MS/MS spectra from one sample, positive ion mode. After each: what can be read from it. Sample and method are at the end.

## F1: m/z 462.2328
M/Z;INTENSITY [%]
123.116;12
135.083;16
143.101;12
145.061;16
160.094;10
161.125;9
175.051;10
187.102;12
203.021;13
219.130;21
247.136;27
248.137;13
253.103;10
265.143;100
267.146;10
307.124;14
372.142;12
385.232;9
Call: Ion formula probably C21H36NO10+. Observed at 102 s.
Peak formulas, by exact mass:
  m/z 123.116 C9H15+
  m/z 247.136 C18H17N+•
  m/z 265.143 C15H21O4+

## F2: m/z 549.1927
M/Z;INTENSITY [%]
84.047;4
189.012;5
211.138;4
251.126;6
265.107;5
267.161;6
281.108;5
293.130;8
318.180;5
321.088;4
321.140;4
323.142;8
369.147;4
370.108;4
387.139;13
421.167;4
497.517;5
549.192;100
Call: Precursor loses C6H10O5 to 387.139. Observed at 138 s.

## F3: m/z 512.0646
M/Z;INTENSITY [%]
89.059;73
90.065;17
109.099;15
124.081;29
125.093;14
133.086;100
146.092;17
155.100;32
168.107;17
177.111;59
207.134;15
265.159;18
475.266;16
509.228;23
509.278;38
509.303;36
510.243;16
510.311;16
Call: By mass alone: 133.086 C6H13O3+, 89.059 C4H9O2+. Often a marker: 133.086 (polyethylene glycol unit), 89.059 (polyethylene glycol unit); isomers are possible. Observed at 236 s.

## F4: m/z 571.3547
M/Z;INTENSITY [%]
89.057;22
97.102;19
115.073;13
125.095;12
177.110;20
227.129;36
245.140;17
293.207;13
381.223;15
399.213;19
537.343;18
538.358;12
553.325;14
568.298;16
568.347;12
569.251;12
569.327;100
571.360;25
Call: No annotation. Observed at 296 s.

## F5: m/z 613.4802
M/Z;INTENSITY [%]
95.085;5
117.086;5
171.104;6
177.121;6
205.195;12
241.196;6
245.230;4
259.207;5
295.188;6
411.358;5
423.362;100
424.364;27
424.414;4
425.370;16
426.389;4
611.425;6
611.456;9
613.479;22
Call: Ion formula probably C38H62N4NaO+. A better scan would help confirm this. Observed at 512 s.
Peak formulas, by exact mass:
  m/z 95.085 C7H11+
  m/z 205.195 C15H25+
  m/z 295.188 C16H24N4Na+
  m/z 411.358 C27H48NaO+
  m/z 423.362 C30H47O+
  m/z 613.479 precursor
